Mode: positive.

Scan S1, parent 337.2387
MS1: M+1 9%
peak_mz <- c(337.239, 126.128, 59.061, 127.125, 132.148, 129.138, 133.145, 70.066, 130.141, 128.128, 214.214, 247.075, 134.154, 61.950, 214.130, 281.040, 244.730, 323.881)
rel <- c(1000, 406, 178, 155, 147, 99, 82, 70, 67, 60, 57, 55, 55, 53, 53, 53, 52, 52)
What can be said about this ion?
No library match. Formula: undetermined. Low-mass fragments fit 133.145 C5H17N4+, 126.128 C8H16N+. RT = 3.1 min Energy setting: 35.

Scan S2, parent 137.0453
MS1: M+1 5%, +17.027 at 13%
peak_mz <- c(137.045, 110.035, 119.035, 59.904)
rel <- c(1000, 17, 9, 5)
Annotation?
Likely Allopurinol, Oc1ncnc2n[nH]cc12 or a close isomer (C5H4N4O, [M+H]+). Class: Pyrazolopyrimidines. RT = 3.2 min Energy setting: 35.
Peak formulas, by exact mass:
  110.035 C4H4N3O+
  119.035 C5H3N4+
  137.045 precursor
Structure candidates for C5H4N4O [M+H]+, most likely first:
  Allopurinol, Oc1ncnc2n[nH]cc12 0.32
  Hypoxanthine, Oc1ncnc2nc[nH]c12 0.07
  none of these 0.61

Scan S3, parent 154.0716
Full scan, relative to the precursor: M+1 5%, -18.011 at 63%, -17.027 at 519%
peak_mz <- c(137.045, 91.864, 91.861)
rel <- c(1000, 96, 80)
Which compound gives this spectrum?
[M+NH4]+ of C5H4N4O; best candidate, uncertain: Allopurinol, Oc1ncnc2n[nH]cc12. This ion alone may not settle the call. RT = 3.2 min Energy setting: 35.
Peak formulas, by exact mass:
  137.045 C5H5N4O+

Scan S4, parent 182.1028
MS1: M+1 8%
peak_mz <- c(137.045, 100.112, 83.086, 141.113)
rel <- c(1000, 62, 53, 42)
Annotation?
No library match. Formula: undetermined. Neutral losses: C2H7N to 137.045. Low-mass fragments fit 137.045 C5H5N4O+. RT = 3.2 min Energy setting: 35.

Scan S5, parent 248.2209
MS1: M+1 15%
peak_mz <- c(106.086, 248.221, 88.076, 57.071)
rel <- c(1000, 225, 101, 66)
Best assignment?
Ion C13H30NO3+, likely [M+H]+ of C13H29NO3; structure open. RT = 3.3 min Energy setting: 35.
Peak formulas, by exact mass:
  57.071 C4H9+
  88.076 C4H10NO+
  106.086 C4H12NO2+
  248.221 precursor

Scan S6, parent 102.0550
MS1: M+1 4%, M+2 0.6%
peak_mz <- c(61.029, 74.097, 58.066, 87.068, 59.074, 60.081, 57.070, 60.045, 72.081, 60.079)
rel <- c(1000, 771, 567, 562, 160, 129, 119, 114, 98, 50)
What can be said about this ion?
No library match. Formula: undetermined. Neutral losses: C2H2O to 60.045, CO2 to 58.066. RT = 3.3 min Energy setting: 35.

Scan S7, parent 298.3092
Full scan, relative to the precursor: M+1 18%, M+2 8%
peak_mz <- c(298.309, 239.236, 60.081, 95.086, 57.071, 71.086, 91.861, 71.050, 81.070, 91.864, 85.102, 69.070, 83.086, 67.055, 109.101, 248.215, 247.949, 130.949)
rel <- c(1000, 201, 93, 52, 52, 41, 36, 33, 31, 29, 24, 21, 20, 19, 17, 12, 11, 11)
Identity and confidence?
Ion C19H40NO+, likely [M]+ of C19H40NO; structure open. RT = 3.3 min Energy setting: 35.
Peak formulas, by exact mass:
  57.071 C4H9+
  60.081 C3H10N+
  67.055 C5H7+
  69.070 C5H9+
  71.050 C4H7O+
  71.086 C5H11+
  81.070 C6H9+
  83.086 C6H11+
  85.102 C6H13+
  95.086 C7H11+
  109.101 C8H13+
  239.236 C16H31O+
  298.309 precursor
Structure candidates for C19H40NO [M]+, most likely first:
  CCCCCCCCCCCCC(=O)CCC[N+](C)(C)C (in silico) 0.15
  trimethyl(5-oxohexadecyl)azanium, CCCCCCCCCCCC(=O)CCCC[N+](C)(C)C 0.05
  none of these 0.80

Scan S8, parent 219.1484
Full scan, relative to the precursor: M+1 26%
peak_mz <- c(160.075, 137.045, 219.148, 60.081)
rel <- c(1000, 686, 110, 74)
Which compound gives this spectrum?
Ion formula C13H19N2O+; adduct and structure open. RT = 3.3 min Energy setting: 35.
Peak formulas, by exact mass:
  60.081 C3H10N+
  160.075 C10H10NO+
  219.148 precursor
Structure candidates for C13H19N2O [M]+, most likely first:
  Cinobufotenine, C[N+](C)(C)CCc1c[nH]c2ccc(O)cc12 0.30
  none of these 0.70

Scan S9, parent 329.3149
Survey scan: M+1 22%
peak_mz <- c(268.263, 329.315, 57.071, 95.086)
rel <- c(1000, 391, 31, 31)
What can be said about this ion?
Likely N,N-dimethyl-3-(tetradecanoylamino)propan-1-amine oxide, CCCCCCCCCCCCCC(=O)NCCC[N+](C)(C)[O-] or a close isomer (C19H40N2O2, [M+H]+). RT = 3.4 min Energy setting: 35.
Peak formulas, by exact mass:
  268.263 C17H34NO+
  329.315 precursor
Structure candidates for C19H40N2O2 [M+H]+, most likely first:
  N,N-dimethyl-3-(tetradecanoylamino)propan-1-amine oxide, CCCCCCCCCCCCCC(=O)NCCC[N+](C)(C)[O-] 0.77
  none of these 0.23

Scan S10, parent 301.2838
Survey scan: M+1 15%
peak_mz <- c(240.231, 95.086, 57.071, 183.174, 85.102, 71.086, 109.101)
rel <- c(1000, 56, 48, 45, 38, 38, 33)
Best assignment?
Likely lauramidopropyl dimethylamine oxide, CCCCCCCCCCCC(=O)NCCC[N+](C)(C)[O-] or a close isomer (C17H36N2O2, [M+H]+). RT = 3.4 min Energy setting: 35.
Peak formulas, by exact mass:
  57.071 C4H9+
  95.086 C7H11+
  183.174 C12H23O+
  240.231 C15H30NO+
Structure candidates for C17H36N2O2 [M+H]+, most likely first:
  lauramidopropyl dimethylamine oxide, CCCCCCCCCCCC(=O)NCCC[N+](C)(C)[O-] 0.77
  none of these 0.23

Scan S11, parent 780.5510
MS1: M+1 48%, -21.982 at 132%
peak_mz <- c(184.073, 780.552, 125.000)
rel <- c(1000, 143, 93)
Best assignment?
Tentative composition C42H80NNaO8P+. This ion alone may not settle the call. RT = 3.5 min Energy setting: 35.

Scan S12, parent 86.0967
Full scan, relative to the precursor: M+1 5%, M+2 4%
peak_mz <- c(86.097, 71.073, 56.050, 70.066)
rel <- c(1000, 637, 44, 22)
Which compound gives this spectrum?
Tentative composition C5H12N+. RT = 3.5 min Energy setting: 35.
Peak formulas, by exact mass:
  56.050 C3H6N+
  86.097 precursor
Structure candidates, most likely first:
  n,n,n-trimethylethenaminium, C=C[N+](C)(C)C as [M]+ 0.17
  diethyl(methanidylidene)azanium, [CH-]=[N+](CC)CC as [M+H]+ 0.07
  N-ethenyl-N-methylethanamine, C=CN(C)CC as [M+H]+ 0.03
  none of these 0.73

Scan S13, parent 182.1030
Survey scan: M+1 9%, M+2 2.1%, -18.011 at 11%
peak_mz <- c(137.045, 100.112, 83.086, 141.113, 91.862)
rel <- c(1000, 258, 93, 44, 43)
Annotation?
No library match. Formula: undetermined. Neutral losses: C2H7N to 137.045. Low-mass fragments fit 137.045 C5H5N4O+. RT = 3.5 min Energy setting: 35.

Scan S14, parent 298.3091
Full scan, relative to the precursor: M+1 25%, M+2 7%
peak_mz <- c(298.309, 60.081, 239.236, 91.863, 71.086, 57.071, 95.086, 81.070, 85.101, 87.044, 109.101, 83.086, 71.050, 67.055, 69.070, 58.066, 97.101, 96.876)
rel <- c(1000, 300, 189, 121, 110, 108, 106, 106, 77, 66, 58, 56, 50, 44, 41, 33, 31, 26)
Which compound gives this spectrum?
Ion C19H40NO+, likely [M]+ of C19H40NO; structure open. RT = 3.5 min Energy setting: 35.
Peak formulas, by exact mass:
  57.071 C4H9+
  58.066 C3H8N+
  60.081 C3H10N+
  67.055 C5H7+
  69.070 C5H9+
  71.050 C4H7O+
  71.086 C5H11+
  81.070 C6H9+
  83.086 C6H11+
  85.101 C6H13+
  95.086 C7H11+
  97.101 C7H13+
  109.101 C8H13+
  239.236 C16H31O+
  298.309 precursor
Structure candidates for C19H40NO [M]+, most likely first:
  CCCCCCCCCCCCC(=O)CCC[N+](C)(C)C (in silico) 0.15
  trimethyl(5-oxohexadecyl)azanium, CCCCCCCCCCCC(=O)CCCC[N+](C)(C)C 0.05
  none of these 0.80

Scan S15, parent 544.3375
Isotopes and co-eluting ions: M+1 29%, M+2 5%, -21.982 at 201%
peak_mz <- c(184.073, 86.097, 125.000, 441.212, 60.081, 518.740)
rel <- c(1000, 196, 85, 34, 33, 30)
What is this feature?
A weak lead: LPC 20:4, C28H50NO7P, [M+H]+. RT = 3.5 min Energy setting: 35.
Peak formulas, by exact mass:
  86.097 C5H12N+
  125.000 C2H6O4P+
  184.073 C5H15NO4P+

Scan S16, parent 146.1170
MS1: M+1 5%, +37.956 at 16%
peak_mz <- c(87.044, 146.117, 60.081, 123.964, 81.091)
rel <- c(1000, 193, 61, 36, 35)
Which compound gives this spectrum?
[M]+ of C7H16NO2; best candidate, uncertain: Acetylcholine, CC(=O)OCC[N+](C)(C)C. RT = 3.5 min Energy setting: 35.
Peak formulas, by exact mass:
  60.081 C3H10N+
  87.044 C4H7O2+
  146.117 precursor
Structure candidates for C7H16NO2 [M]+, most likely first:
  Acetylcholine, CC(=O)OCC[N+](C)(C)C 0.52
  Deoxycarnitine, C[N+](C)(C)CCCC(=O)O 0.05
  none of these 0.43

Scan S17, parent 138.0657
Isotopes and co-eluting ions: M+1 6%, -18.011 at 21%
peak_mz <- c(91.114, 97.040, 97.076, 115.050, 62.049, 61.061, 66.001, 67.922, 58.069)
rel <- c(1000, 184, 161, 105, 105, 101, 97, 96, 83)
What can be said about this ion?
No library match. Formula: undetermined. Low-mass fragments fit 97.040 C4H5N2O+. RT = 3.5 min Energy setting: 35.

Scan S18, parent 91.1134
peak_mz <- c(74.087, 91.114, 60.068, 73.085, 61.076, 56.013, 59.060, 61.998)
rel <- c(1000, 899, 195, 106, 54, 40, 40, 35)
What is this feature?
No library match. Formula: undetermined. Neutral losses: NH3 to 74.087. RT = 3.6 min Energy setting: 35.

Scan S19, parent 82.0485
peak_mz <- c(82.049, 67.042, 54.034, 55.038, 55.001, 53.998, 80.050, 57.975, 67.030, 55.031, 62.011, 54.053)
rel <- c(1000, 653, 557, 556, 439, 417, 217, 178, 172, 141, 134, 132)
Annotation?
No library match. Formula: undetermined. Neutral losses: HCN to 55.038. The spectrum may be mixed. RT = 3.6 min Energy setting: 35.

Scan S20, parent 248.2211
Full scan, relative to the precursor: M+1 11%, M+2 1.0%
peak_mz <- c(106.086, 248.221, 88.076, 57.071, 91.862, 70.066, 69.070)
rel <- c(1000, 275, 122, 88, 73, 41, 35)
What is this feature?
Ion C13H30NO3+, likely [M+H]+ of C13H29NO3; structure open. RT = 3.6 min Energy setting: 35.
Peak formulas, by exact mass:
  57.071 C4H9+
  70.066 C4H8N+
  88.076 C4H10NO+
  106.086 C4H12NO2+
  248.221 precursor

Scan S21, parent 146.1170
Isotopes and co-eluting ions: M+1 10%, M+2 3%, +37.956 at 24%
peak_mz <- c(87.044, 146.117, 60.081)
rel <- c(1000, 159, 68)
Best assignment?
[M]+ of C7H16NO2; best candidate, uncertain: Deoxycarnitine, C[N+](C)(C)CCCC(=O)O. RT = 3.7 min Energy setting: 35.
Peak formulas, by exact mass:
  60.081 C3H10N+
  87.044 C4H7O2+
  146.117 precursor
Structure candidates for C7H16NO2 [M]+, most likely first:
  Deoxycarnitine, C[N+](C)(C)CCCC(=O)O 0.66
  Acetylcholine, CC(=O)OCC[N+](C)(C)C 0.16
  none of these 0.18

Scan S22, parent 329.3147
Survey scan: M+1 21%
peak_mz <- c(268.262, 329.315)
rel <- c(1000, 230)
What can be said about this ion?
Likely N,N-dimethyl-3-(tetradecanoylamino)propan-1-amine oxide, CCCCCCCCCCCCCC(=O)NCCC[N+](C)(C)[O-] or a close isomer (C19H40N2O2, [M+H]+). RT = 3.7 min Energy setting: 35.
Peak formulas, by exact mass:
  268.262 C17H34NO+
  329.315 precursor
Structure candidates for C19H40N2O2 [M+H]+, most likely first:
  N,N-dimethyl-3-(tetradecanoylamino)propan-1-amine oxide, CCCCCCCCCCCCCC(=O)NCCC[N+](C)(C)[O-] 0.78
  none of these 0.22

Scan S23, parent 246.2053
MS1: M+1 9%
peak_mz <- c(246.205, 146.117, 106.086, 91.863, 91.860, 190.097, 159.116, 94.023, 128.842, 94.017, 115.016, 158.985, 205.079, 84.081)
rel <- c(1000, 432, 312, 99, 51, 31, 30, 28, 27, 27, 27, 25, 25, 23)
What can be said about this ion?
Ion C13H28NO3+, likely [M+H]+ of C13H27NO3; structure open. This scan alone may not settle the call. RT = 3.7 min Energy setting: 35.
Peak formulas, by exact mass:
  84.081 C5H10N+
  106.086 C4H12NO2+
  146.117 C7H16NO2+
  246.205 precursor
Structure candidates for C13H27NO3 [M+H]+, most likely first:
  CC1(C)CC(O)CC(C)(C)N1CCOCCO (in silico) 0.16
  CC1(C)CC(OCCO)CC(C)(C)N1CCO 0.04
  CC(C)(O)CON1C(C)(C)CC(O)CC1(C)C 0.03
  none of these 0.77

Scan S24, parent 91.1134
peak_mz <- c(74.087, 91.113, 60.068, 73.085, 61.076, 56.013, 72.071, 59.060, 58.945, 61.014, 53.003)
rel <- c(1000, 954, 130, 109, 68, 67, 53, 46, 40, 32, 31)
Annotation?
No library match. Formula: undetermined. Neutral losses: NH3 to 74.087. RT = 3.8 min Energy setting: 35.

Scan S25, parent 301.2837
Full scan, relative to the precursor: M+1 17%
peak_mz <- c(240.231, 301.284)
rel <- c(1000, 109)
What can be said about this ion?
Likely lauramidopropyl dimethylamine oxide, CCCCCCCCCCCC(=O)NCCC[N+](C)(C)[O-] or a close isomer (C17H36N2O2, [M+H]+). Class: Fatty Acyls. RT = 3.8 min Energy setting: 35.
Peak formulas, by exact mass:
  240.231 C15H30NO+
  301.284 precursor
Structure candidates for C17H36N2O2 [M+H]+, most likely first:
  lauramidopropyl dimethylamine oxide, CCCCCCCCCCCC(=O)NCCC[N+](C)(C)[O-] 0.77
  none of these 0.23

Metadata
Acquired on: Thermo Q Exactive Orbitrap
Study design: Metabolite changes in the tectum of Xenopus laevis frogs were profiled after optic nerve crush injury, compared with sham surgery and uninjured controls. Tecta were collected 12 and 27 days after injury, with 3 tecta pooled per sample.
Sample: run type: pooled QC; method: HILIC, positive ion mode; chromatography: HILIC; Thermo Accucore Amide HILIC (150 x 2.1mm, 2.6um); sample source: Tectum
Data set: Metabolomic analysis of Axon Regeneration in Xenopus laevis Tectum
Accession: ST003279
